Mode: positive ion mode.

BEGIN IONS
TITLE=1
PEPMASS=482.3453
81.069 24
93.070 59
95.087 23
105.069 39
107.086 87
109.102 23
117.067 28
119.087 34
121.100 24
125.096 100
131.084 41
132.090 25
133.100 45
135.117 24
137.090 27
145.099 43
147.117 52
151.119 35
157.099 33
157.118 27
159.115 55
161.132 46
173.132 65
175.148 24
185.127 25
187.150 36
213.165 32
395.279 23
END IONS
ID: By mass alone: 173.132 C13H17+, 161.132 C12H17+, 147.117 C11H15+, 135.117 C10H15+, 109.102 C8H13+, 107.086 C8H11+, 95.087 C7H11+, 93.070 C7H9+. No confident formula. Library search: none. RT = 253 s

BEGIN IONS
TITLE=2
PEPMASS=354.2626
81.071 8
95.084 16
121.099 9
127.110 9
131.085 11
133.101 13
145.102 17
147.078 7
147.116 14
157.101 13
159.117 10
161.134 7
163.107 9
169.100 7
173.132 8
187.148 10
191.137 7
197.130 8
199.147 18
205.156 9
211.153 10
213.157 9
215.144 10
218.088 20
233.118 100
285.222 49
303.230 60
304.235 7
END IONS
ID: Ion formula probably C20H36NO4+. RT = 275 s

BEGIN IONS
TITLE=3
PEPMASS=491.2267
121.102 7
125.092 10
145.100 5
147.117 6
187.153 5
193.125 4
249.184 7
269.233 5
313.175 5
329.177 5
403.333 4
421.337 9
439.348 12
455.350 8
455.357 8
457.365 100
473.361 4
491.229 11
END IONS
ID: By mass alone: 147.117 C11H15+, 121.102 C9H13+. No confident formula. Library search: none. RT = 296 s

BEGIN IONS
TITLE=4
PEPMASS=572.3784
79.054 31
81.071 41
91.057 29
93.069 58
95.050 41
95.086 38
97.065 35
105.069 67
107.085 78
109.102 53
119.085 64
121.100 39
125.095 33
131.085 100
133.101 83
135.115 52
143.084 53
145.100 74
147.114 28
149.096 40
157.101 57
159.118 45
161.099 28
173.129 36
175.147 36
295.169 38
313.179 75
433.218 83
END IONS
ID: Ion C30H54NO9+, likely [M+NH4]+ of C30H50O9; structure open. RT = 270 s.
Peaks: 313.179 C20H25O3+ | 295.169 C20H23O2+ | 159.118 C12H15+ | 157.101 C12H13+ | 149.096 C10H13O+ | 145.100 C11H13+ | 143.084 C11H11+ | 133.101 C10H13+ | 131.085 C10H11+ | 125.095 C8H13O+ | 121.100 C9H13+ | 119.085 C9H11+ | 109.102 C8H13+ | 107.085 C8H11+ | 105.069 C8H9+ | 97.065 C6H9O+ | 95.086 C7H11+ | 95.050 C6H7O+ | 93.069 C7H9+ | 81.071 C6H9+ | 79.054 C6H7+

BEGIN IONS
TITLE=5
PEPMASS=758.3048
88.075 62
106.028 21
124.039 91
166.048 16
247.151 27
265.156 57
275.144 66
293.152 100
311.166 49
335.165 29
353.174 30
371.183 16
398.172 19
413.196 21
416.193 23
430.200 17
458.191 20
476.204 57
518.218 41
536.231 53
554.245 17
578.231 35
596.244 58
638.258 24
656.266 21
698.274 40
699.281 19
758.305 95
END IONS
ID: By mass alone: 88.075 C4H10NO+. No confident formula. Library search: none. RT = 267 s

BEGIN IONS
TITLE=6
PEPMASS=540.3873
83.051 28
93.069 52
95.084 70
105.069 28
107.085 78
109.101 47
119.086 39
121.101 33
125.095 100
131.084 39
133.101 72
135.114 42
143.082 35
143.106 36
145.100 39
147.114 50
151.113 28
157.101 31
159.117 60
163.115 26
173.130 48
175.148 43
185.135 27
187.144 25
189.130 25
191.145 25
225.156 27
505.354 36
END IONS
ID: Ion C30H54NO7+, likely [M+NH4]+ of C30H50O7; structure open. RT = 253 s

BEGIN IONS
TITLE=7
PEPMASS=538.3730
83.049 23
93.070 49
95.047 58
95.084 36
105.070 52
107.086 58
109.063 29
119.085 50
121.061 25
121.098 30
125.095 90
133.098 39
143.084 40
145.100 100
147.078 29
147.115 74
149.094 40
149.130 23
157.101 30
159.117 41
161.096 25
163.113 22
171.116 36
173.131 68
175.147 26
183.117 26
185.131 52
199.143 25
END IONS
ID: Ion C30H52NO7+, likely [M+NH4]+ of C30H48O7; structure open. A better scan would help confirm this. RT = 252 s.
Peaks: 183.117 C14H15+ | 175.147 C13H19+ | 173.131 C13H17+ | 171.116 C13H15+ | 163.113 C11H15O+ | 161.096 C11H13O+ | 159.117 C12H15+ | 157.101 C12H13+ | 145.100 C11H13+ | 119.085 C9H11+ | 107.086 C8H11+ | 105.070 C8H9+ | 95.084 C7H11+ | 93.070 C7H9+ | 83.049 C5H7O+

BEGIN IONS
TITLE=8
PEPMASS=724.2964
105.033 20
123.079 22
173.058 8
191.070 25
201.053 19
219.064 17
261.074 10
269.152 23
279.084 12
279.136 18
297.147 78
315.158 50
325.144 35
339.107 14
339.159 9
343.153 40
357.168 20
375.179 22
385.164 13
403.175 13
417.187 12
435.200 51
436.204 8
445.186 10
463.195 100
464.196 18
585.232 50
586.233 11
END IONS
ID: Tentatively C=C1C(OC(=O)c2ccccc2)C(O)C(=O)C(C)(C)C=CC(C)C(=O)C2(OC(C)=O)C(C1OC(=O)c1ccccc1)C(OC(C)=O)C(C)(O)C2O or a related isomer (C38H42O13, [M+NH4]+). RT = 259 s.
Chance of each structure for C38H42O13 [M+NH4]+: C=C1C(OC(=O)c2ccccc2)C(O)C(=O)C(C)(C)C=CC(C)C(=O)C2(OC(C)=O)C(C1OC(=O)c1ccccc1)C(OC(C)=O)C(C)(O)C2O 0.27 | not listed 0.73
Peaks: 585.232 C31H37O11+ | 463.195 C24H31O9+ | 445.186 C24H29O8+ | 435.200 C23H31O8+ | 403.175 C22H27O7+ | 385.164 C22H25O6+ | 375.179 C21H27O6+ | 357.168 C21H25O5+ | 343.153 C20H23O5+ | 339.159 C21H23O4+ | 339.107 C16H19O8+ | 325.144 C20H21O4+ | 315.158 C19H23O4+ | 297.147 C19H21O3+ | 279.084 C14H15O6+ | 269.152 C18H21O2+ | 261.074 C14H13O5+ | 219.064 C12H11O4+ | 201.053 C12H9O3+ | 191.070 C11H11O3+ | 173.058 C11H9O2+ | 123.079 C8H11O+ | 105.033 C7H5O+

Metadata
Organism or sample type: Euphorbia cyparissias
Instrument: Maxis II q-TOF
Preparation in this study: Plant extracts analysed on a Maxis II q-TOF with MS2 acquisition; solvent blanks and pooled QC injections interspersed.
Data set: Various plant parts
